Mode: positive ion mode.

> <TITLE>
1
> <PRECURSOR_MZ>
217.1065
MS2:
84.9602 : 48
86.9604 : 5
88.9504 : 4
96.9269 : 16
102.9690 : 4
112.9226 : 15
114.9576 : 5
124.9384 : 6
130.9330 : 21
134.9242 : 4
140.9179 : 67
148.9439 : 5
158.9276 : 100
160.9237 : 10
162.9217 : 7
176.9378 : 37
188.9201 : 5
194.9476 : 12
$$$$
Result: Reads as inorganic or metal-containing ion. Retention time: 0.2 min.

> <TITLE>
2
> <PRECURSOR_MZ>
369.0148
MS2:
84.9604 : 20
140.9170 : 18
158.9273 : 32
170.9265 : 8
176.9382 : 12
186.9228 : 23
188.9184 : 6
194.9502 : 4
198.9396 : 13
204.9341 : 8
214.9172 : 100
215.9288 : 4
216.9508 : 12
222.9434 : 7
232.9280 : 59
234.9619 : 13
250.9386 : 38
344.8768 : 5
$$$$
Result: Reads as inorganic or metal-containing ion. Retention time: 0.2 min.

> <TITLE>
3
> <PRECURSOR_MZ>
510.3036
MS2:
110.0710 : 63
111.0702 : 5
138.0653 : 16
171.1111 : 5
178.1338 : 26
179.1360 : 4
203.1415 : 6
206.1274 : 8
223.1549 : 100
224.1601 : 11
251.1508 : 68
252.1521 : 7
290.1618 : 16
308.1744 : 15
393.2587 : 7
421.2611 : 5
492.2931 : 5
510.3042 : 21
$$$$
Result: [M+H]+ of C23H39N7O6; a weak lead is CC(C)CC(NC(=O)CNC(=O)C(CC(C)C)NC(=O)C(N)Cc1cnc[nH]1)C(=O)NC(C)C(=O)O or something close to it. Retention time: 3.2 min.
Peak assignments: 110.0710 C5H8N3+; 138.0653 C6H8N3O+; 178.1338 C10H16N3+; 223.1549 C11H19N4O+; 251.1508 C12H19N4O2+; 290.1618 C14H20N5O2+; 492.2931 C23H38N7O5+ (loss of H2O); 510.3042 C23H40N7O6+ precursor
Candidates for C23H39N7O6 [M+H]+, with the chance of each: CC(C)CC(NC(=O)CNC(=O)C(CC(C)C)NC(=O)C(N)Cc1cnc[nH]1)C(=O)NC(C)C(=O)O: 32%; CCC(C)C(NC(=O)C(N)Cc1cnc[nH]1)C(=O)NCC(=O)NC(CC(C)C)C(=O)NC(C)C(=O)O (in silico): 3%; none of these: 65%

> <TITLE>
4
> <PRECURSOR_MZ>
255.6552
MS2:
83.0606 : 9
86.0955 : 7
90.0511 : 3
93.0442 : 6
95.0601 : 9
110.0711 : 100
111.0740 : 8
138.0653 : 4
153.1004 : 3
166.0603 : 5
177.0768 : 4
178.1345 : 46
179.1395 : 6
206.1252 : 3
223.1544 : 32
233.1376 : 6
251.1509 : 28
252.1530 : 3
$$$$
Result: Formula: undetermined. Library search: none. Retention time: 3.2 min.

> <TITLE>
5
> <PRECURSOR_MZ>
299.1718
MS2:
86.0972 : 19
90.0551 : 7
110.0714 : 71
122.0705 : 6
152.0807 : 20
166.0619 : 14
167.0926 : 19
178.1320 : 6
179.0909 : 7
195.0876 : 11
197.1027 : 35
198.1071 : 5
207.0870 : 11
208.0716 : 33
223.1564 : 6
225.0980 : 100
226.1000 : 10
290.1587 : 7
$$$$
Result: Tentative composition C13H23N4O4+. Retention time: 3.2 min.
Peak assignments: 86.0972 C5H12N+; 90.0551 C3H8NO2+; 110.0714 C5H8N3+; 122.0705 C6H8N3+; 166.0619 C7H8N3O2+; 167.0926 C7H11N4O+; 195.0876 C8H11N4O2+; 197.1027 C8H13N4O2+; 225.0980 C9H13N4O3+ (loss of C4H10O)

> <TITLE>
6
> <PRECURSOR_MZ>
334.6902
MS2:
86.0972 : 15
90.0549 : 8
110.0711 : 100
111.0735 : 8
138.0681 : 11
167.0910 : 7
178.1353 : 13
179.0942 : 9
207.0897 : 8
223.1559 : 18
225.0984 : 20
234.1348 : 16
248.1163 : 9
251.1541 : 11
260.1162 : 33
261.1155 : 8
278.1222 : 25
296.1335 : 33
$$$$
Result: Low-mass fragments fit 110.0711 C5H8N3+, 90.0549 C3H8NO2+. Formula: undetermined. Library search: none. Retention time: 3.2 min.

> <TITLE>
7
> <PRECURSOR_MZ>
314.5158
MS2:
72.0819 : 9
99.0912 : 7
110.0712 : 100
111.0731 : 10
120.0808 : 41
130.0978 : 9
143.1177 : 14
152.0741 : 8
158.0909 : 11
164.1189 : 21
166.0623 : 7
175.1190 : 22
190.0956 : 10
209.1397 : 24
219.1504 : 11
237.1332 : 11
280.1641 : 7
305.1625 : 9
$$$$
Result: Low-mass fragments fit 110.0712 C5H8N3+, 99.0912 C5H11N2+. Formula: undetermined. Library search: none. Retention time: 3.4 min.

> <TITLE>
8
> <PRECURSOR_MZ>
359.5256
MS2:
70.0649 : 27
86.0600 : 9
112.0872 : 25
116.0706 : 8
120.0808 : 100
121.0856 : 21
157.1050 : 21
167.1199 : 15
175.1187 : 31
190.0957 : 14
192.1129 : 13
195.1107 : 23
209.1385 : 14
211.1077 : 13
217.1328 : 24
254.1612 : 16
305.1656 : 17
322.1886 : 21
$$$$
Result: Low-mass fragments fit 120.0808 C8H10N+, 116.0706 C5H10NO2+, 112.0872 C5H10N3+, 86.0600 C4H8NO+, 70.0649 C4H8N+. Formula: undetermined. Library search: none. Retention time: 3.6 min.

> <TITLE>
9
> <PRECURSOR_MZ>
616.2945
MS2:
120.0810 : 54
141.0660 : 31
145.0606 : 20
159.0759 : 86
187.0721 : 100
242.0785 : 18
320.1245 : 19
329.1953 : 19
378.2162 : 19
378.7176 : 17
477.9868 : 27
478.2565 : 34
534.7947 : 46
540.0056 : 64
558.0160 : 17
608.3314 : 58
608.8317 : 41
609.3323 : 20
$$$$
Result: Low-mass fragments fit 159.0759 C6H11N2O3+, 145.0606 C5H9N2O3+, 141.0660 C6H9N2O2+, 120.0810 C8H10N+. Formula: undetermined. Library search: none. Retention time: 3.6 min.

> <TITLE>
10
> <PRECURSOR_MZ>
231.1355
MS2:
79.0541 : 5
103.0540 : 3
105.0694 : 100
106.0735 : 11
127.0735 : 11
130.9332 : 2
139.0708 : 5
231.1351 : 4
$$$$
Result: Likely formula C11H14N6 ([M+H]+, ion C11H15N6+). Likely class: Benzene and substituted derivatives. Retention time: 3.6 min.
Peak assignments: 79.0541 C6H7+; 231.1351 C11H15N6+ precursor
Candidates for C11H14N6 [M+H]+, with the chance of each: 2-N-[(2-methylphenyl)methyl]-1,3,5-triazine-2,4,6-triamine, Cc1ccccc1CNc1nc(N)nc(N)n1: 50%; 2-N-[(4-methylphenyl)methyl]-1,3,5-triazine-2,4,6-triamine, Cc1ccc(CNc2nc(N)nc(N)n2)cc1: 4%; none of these: 46%

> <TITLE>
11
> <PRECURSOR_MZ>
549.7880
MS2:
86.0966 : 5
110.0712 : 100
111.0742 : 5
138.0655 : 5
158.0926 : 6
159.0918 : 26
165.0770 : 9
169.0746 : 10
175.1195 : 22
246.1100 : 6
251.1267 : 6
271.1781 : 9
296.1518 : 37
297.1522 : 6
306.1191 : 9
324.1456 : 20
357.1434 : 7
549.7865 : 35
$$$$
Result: Low-mass fragments fit 159.0918 C10H11N2+, 158.0926 C6H12N3O2+, 138.0655 C6H8N3O+, 110.0712 C5H8N3+, 86.0966 C5H12N+. Formula: undetermined. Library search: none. Retention time: 3.6 min.

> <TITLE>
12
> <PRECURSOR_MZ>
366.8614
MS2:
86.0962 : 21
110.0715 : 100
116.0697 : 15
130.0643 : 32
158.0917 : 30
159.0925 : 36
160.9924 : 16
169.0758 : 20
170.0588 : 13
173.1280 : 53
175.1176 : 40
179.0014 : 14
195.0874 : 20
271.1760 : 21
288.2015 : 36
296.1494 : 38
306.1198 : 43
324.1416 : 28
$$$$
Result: Low-mass fragments fit 110.0715 C5H8N3+, 86.0962 C5H12N+. Formula: undetermined. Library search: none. Retention time: 3.6 min.

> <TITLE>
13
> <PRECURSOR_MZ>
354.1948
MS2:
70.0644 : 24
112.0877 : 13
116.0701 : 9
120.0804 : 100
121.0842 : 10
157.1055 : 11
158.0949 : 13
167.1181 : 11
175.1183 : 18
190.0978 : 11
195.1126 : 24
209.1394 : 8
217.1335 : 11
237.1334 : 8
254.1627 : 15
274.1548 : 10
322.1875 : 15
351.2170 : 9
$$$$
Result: Low-mass fragments fit 167.1181 C9H15N2O+, 120.0804 C8H10N+, 116.0701 C5H10NO2+. Formula: undetermined. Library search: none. Retention time: 3.7 min.

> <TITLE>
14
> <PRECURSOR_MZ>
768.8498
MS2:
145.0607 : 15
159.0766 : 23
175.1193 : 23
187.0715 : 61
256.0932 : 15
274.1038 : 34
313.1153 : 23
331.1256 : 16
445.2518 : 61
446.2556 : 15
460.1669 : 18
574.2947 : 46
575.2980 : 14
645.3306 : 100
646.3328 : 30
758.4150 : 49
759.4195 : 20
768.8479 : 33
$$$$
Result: Low-mass fragments fit 159.0766 C6H11N2O3+, 145.0607 C5H9N2O3+. Formula: undetermined. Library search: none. Retention time: 3.7 min.

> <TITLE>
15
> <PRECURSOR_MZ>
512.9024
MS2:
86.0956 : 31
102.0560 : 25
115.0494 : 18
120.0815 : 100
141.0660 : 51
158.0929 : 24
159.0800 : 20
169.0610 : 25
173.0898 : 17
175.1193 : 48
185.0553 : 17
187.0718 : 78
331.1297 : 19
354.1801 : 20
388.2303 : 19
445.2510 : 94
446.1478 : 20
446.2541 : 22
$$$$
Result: Low-mass fragments fit 169.0610 C7H9N2O3+, 141.0660 C6H9N2O2+. Formula: undetermined. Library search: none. Retention time: 3.7 min.

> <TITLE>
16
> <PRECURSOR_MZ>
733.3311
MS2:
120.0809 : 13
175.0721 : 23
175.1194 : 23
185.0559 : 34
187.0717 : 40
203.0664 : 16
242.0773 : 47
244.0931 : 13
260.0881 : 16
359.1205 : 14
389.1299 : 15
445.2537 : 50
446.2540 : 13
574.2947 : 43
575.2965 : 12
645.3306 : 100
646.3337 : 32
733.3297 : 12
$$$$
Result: Low-mass fragments fit 120.0809 C8H10N+. Formula: undetermined. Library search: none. Retention time: 3.7 min.

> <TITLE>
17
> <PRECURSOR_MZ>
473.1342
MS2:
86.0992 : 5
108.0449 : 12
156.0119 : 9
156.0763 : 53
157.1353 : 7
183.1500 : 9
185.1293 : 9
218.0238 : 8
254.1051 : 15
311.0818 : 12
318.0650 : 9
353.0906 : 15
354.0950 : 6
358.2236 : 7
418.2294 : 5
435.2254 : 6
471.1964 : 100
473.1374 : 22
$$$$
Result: Likely formula C18H24N4O9S ([M+H]+, ion C18H25N4O9S+). Likely class: Benzene and substituted derivatives. Retention time: 3.7 min.
Peak assignments: 108.0449 C6H6NO+; 156.0119 C6H6NO2S+; 156.0763 C6H10N3O2+; 183.1500 C10H19N2O+; 185.1293 C9H17N2O2+; 254.1051 C9H20NO5S+; 318.0650 C12H16NO7S+; 473.1374 C18H25N4O9S+ precursor
Candidates for C18H24N4O9S [M+H]+, with the chance of each: COc1cc(NS(=O)(=O)c2ccc(NC3OC(CO)C(O)C(O)C3O)cc2)nc(OC)n1 (in silico): 21%; none of these: 79%

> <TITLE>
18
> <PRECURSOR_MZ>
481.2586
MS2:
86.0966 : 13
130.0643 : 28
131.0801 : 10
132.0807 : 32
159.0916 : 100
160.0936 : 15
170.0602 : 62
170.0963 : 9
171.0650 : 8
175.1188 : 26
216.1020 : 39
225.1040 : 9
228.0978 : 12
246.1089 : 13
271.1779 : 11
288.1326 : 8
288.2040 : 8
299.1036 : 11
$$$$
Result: Low-mass fragments fit 170.0963 C12H12N+, 159.0916 C10H11N2+, 132.0807 C9H10N+, 86.0966 C5H12N+. Formula: undetermined. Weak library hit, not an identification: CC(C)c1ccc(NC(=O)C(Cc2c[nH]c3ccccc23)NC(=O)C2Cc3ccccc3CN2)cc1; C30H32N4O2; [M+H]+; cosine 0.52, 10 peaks. Retention time: 3.8 min.

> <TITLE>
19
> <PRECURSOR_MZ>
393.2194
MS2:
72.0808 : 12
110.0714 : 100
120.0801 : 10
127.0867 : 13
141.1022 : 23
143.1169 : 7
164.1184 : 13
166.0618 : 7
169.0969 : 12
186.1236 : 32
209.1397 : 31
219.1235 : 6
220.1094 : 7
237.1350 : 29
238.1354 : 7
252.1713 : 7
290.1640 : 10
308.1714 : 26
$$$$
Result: Low-mass fragments fit 169.0969 C8H13N2O2+, 164.1184 C9H14N3+, 141.1022 C7H13N2O+, 127.0867 C6H11N2O+, 120.0801 C8H10N+, 110.0714 C5H8N3+, 72.0808 C4H10N+. Formula: undetermined. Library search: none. Retention time: 3.8 min.

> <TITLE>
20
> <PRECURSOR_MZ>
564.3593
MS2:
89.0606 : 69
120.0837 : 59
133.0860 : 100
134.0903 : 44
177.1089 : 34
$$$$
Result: [M+NH4]+ of C24H50O13, probably dodecaethylene glycol, OCCOCCOCCOCCOCCOCCOCCOCCOCCOCCOCCOCCO. Likely class: Organooxygen compounds. Retention time: 3.8 min.
Peak assignments: 89.0606 C4H9O2+ (*CCOCCO); 133.0860 C6H13O3+ (*CCOCCOCCO)
Candidates for C24H50O13 [M+NH4]+, with the chance of each: dodecaethylene glycol, OCCOCCOCCOCCOCCOCCOCCOCCOCCOCCOCCOCCO: 77%; OCCOCCOCCOCCOCCOCCCCOCCOCCOCCOCCOCCOO: 6%; COC(COCCOCCOCCOCCOCCOCCOCCOCCOCCOCCO)OC: 6%; none of these: 11%

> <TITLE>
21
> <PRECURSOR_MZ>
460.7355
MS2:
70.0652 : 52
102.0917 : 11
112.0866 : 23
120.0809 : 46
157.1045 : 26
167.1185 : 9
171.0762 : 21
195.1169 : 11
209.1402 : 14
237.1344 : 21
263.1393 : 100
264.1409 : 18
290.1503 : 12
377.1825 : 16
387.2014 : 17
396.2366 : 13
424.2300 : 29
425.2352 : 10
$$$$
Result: Low-mass fragments fit 171.0762 C7H11N2O3+, 167.1185 C9H15N2O+, 120.0809 C8H10N+, 112.0866 C5H10N3+, 102.0917 C5H12NO+, 70.0652 C4H8N+. Formula: undetermined. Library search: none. Retention time: 3.9 min.

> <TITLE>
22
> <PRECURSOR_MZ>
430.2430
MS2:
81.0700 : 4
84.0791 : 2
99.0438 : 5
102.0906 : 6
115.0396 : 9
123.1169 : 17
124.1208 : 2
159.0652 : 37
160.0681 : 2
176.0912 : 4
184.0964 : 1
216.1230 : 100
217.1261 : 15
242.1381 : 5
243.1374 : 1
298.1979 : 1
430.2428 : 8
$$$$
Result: [M+H]+ of C21H35NO8, probably COC(=O)CCC(=O)OCCN1C(C)(C)CC(OC(=O)CCC(=O)OC)CC1(C)C. Likely class: Carboxylic acids and derivatives. Retention time: 3.9 min.
Peak assignments: 99.0438 C5H7O2+; 102.0906 C5H12NO+; 115.0396 C5H7O3+ (*C(=O)CCC(=O)OC); 123.1169 C9H15+; 159.0652 C7H11O4+ (*CCOC(=O)CCC(=O)OC); 216.1230 C10H18NO4+; 242.1381 C12H20NO4+; 430.2428 C21H36NO8+ precursor
Candidates for C21H35NO8 [M+H]+, with the chance of each: COC(=O)CCC(=O)OCCN1C(C)(C)CC(OC(=O)CCC(=O)OC)CC1(C)C: 78%; none of these: 22%

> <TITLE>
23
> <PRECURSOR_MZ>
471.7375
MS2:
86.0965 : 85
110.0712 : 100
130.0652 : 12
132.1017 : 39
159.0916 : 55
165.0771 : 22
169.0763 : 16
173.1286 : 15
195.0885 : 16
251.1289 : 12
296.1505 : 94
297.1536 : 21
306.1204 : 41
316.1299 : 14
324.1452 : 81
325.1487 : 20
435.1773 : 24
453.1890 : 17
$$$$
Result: Low-mass fragments fit 173.1286 C8H17N2O2+, 159.0916 C10H11N2+, 132.1017 C6H14NO2+, 130.0652 C9H8N+, 110.0712 C5H8N3+, 86.0965 C5H12N+. Formula: undetermined. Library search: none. Retention time: 4.0 min.

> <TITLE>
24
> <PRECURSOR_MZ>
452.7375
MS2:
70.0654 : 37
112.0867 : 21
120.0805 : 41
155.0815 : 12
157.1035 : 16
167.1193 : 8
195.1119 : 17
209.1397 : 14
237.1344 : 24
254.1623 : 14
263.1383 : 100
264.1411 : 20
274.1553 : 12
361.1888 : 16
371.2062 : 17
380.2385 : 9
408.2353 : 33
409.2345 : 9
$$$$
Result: Low-mass fragments fit 155.0815 C7H11N2O2+, 120.0805 C8H10N+, 112.0867 C5H10N3+, 70.0654 C4H8N+. Formula: undetermined. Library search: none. Retention time: 4.0 min.

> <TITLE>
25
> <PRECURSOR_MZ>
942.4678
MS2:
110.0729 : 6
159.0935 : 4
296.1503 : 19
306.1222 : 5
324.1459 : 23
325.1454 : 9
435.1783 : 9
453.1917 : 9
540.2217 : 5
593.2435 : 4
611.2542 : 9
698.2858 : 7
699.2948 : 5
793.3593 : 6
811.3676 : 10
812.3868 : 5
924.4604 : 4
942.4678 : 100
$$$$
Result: [M+H]+ of C43H63N11O13; probably CC(C)CC(NC(=O)C(CC(C)C)NC(=O)C(CO)NC(=O)C(C)NC(=O)C(CO)NC(=O)C(CCC(=O)O)NC(=O)C(Cc1c[nH]c2ccccc12)NC(=O)C(N)Cc1cnc[nH]1)C(=O)O or a near isomer. Likely class: Polypeptides. Retention time: 4.0 min.
Peak assignments: 324.1459 C17H18N5O2+; 698.2858 C26H40N11O12+; 699.2948 C28H43N8O13+; 811.3676 C41H49N9O9+•; 924.4604 C43H62N11O12+ (loss of H2O); 942.4678 C43H64N11O13+ precursor
Candidates for C43H63N11O13 [M+H]+, with the chance of each: CC(C)CC(NC(=O)C(CC(C)C)NC(=O)C(CO)NC(=O)C(C)NC(=O)C(CO)NC(=O)C(CCC(=O)O)NC(=O)C(Cc1c[nH]c2ccccc12)NC(=O)C(N)Cc1cnc[nH]1)C(=O)O: 73%; none of these: 27%

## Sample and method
Species: Homo sapiens
Mass spectrometer: maXis
Preparation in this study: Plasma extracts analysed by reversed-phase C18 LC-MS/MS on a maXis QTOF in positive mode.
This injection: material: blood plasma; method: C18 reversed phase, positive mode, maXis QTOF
Data set: ONR - Human-Plasma - QTOF
Repository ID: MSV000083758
